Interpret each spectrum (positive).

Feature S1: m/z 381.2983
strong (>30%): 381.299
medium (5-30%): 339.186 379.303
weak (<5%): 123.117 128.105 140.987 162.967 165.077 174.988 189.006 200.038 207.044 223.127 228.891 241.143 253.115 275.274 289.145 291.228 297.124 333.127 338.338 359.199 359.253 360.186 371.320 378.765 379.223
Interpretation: Ion formula C21H42NaO4+; adduct and structure open. This ion alone may not settle the call. It comes off at 620 s.

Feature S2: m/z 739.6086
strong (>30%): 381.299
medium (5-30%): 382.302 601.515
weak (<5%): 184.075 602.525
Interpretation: Ion formula probably C42H84NaO8+. This ion alone may not settle the call. (p = 0.87). It comes off at 620 s.

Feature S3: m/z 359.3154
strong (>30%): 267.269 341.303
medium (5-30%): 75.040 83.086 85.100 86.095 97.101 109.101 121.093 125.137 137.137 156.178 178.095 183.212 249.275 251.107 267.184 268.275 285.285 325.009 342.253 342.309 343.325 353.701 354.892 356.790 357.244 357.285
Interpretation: Tentatively the lipid MG 18:0 (C21H42O4, [M+H]+). It comes off at 621 s.

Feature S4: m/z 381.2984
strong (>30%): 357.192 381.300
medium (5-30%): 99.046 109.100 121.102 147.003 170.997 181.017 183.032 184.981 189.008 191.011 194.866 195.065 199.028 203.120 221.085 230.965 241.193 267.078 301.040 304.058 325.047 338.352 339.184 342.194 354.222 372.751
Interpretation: Ion formula C21H42NaO4+; adduct and structure open. This ion alone may not settle the call. Some main peaks are unassigned, so the spectrum may be mixed. It comes off at 622 s.

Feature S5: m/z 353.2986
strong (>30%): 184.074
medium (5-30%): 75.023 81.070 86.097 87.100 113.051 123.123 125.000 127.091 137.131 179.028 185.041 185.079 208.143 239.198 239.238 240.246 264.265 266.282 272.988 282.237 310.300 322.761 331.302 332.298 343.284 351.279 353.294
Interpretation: Fragments with one fitting formula: 81.070 C6H9+. No formula scored well. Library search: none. It comes off at 631 s.

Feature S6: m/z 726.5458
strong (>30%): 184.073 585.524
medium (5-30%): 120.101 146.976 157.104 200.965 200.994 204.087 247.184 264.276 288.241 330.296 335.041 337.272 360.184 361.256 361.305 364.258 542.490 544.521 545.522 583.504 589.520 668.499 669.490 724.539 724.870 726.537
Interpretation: Ion formula probably C41H77NO7P+. Class: Glycerophospholipids. This scan alone may not settle the call. (p = 0.77). It comes off at 633 s.
Peaks: 120.101 = C5H14NO2+ | 184.073 = C5H15NO4P+ | 200.994 = C7H6O5P+ | 585.524 = C39H69O3+ | 589.520 = C38H69O4+ | 726.537 = C41H77NO7P+ precursor

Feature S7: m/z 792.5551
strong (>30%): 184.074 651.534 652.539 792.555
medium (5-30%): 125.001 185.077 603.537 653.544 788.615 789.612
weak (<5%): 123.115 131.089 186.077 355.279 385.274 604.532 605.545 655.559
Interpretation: Ion formula C45H79NO8P+; adduct and structure open. It comes off at 635 s.

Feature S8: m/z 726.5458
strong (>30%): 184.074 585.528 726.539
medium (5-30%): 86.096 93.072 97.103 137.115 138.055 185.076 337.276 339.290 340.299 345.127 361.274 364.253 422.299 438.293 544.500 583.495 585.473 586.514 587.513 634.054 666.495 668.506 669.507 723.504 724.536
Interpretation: Precursor loses C2H8NO4P to 585.528. Fragments with one fitting formula: 86.096 C5H12N+. No formula scored well. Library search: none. It comes off at 638 s.

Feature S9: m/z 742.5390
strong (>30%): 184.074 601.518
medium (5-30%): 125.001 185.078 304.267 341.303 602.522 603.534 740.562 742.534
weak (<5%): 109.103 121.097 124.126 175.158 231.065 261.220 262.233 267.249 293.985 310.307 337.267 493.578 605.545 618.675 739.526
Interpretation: Ion formula C41H77NO8P+; adduct and structure open. This scan alone may not settle the call. It comes off at 639 s.

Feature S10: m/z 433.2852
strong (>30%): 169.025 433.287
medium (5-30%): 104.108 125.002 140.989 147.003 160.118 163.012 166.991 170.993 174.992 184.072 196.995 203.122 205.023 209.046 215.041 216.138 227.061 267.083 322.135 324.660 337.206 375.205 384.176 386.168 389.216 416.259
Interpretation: Precursor loses NH3 to 416.259. Fragments with one fitting formula: 169.025 C6H5N2O4+. No formula scored well. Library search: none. It comes off at 639 s.

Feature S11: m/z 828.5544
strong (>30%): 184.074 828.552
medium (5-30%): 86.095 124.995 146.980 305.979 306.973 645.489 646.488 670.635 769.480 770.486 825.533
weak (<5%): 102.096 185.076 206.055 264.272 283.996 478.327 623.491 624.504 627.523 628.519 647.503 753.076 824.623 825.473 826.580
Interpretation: Ion formula probably C46H80NNaO8P+. Class: Glycerophospholipids. (p = 0.85). It comes off at 640 s.
Peaks: 206.055 = C5H14NNaO4P+ | 645.489 = C43H65O4+ | 769.480 = C43H71NaO8P+ | 828.552 = C46H80NNaO8P+ precursor

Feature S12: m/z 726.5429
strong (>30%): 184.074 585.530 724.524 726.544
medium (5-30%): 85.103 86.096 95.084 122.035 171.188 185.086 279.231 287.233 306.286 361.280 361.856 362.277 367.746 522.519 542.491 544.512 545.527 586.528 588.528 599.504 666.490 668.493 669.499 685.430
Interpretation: Ion formula probably C41H77NO7P+. This scan alone may not settle the call. It comes off at 640 s.

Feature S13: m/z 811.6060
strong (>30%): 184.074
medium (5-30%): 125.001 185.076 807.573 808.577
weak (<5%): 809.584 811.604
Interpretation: [M+H]+ of PC 38:4, C46H84NO8P. The selected precursor is its M+1 isotope peak. (p = 0.91). It comes off at 641 s.

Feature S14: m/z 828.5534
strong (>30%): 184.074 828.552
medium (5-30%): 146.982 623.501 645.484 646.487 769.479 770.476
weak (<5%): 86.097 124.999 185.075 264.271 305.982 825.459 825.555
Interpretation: Ion formula probably C46H80NNaO8P+. Class: Glycerophospholipids. (p = 0.89). It comes off at 642 s.
Peaks: 86.097 = C5H12N+ | 146.982 = C2H5NaO4P+ | 769.479 = C43H71NaO8P+ | 770.476 = C42H70NNaO8P+ | 828.552 = C46H80NNaO8P+ precursor

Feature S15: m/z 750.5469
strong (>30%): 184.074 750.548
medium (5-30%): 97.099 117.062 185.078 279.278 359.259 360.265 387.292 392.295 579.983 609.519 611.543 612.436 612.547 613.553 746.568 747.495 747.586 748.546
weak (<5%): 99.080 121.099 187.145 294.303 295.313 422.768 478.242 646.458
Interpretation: Ion formula C43H77NO7P+; adduct and structure open. Class: Glycerophospholipids. This scan alone may not settle the call. (p = 0.91). It comes off at 642 s.
Peaks: 184.074 = C5H15NO4P+ | 359.259 = C23H35O3+ | 387.292 = C28H37N+• | 392.295 = C27H38NO+ | 612.436 = C34H63NO6P+ | 646.458 = C38H65NO5P+ | 750.548 = C43H77NO7P+ precursor

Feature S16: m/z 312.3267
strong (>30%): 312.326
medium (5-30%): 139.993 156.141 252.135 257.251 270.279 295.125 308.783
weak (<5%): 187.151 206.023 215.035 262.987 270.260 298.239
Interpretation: Ion formula probably C20H42NO+. This scan alone may not settle the call. It comes off at 644 s.

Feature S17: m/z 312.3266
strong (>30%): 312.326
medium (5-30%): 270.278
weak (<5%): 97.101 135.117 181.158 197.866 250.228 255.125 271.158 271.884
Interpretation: Ion formula probably C20H42NO+. This scan alone may not settle the call. It comes off at 645 s.

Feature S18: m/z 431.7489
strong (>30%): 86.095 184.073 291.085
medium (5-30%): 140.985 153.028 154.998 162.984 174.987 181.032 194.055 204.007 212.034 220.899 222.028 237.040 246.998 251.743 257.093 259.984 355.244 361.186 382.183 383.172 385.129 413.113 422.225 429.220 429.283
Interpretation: No formula scored well. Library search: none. It comes off at 645 s.

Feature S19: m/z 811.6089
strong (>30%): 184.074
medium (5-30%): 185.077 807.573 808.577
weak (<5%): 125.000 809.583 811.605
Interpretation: Probably PC 38:4, C46H84NO8P, as [M+H]+. The selected precursor is its M+1 isotope peak. (p = 0.78). It comes off at 650 s.

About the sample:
Source: Mus musculus
Instrument: Bruker impact HD (Q-TOF)
Preparation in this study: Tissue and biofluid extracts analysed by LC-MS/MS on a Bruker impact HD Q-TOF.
Sample metadata: time: embryonic day 17.5; treatment: poly(I:C) (maternal immune stimulation); material: maternal small intestine
Dataset: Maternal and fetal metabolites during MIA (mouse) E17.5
Keywords: Microbiome, pregnancy, fetomaternal
